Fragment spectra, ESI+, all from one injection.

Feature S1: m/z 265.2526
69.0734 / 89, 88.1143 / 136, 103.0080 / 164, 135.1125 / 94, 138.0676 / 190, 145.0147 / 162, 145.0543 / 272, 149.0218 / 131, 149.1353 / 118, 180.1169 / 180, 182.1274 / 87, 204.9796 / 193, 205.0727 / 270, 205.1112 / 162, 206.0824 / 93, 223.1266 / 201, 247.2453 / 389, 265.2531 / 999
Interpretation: Best ion formula, uncertain: C18H33O+. This ion alone may not settle the call. Elutes at 183 s.

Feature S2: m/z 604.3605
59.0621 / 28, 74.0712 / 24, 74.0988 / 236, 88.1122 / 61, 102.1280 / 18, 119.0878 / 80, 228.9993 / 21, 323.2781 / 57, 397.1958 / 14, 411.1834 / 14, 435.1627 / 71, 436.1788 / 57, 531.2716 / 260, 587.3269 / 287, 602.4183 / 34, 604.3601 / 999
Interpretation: By mass alone: 102.1280 C6H16N+, 88.1122 C5H14N+, 74.0712 C2H8N3+. Elutes at 181 s.

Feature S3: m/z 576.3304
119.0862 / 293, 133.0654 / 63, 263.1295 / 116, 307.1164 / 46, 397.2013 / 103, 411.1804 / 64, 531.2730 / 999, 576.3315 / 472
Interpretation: Neutral losses: C2H7N to 531.2730. By mass alone: 119.0862 C9H11+. Formula candidates: C35H46NO6+ (score 0.29, explains 100%); C28H51NO9P+ (score 0.21, explains 100%). Elutes at 181 s.

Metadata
Run type: pooled QC
Method: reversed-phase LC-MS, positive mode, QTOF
Title: Metabolomics Workbench ST000763 - GNPS - Untargeted metabolomics and lipidomics of scleroderma PAH discovery cohort
Tags: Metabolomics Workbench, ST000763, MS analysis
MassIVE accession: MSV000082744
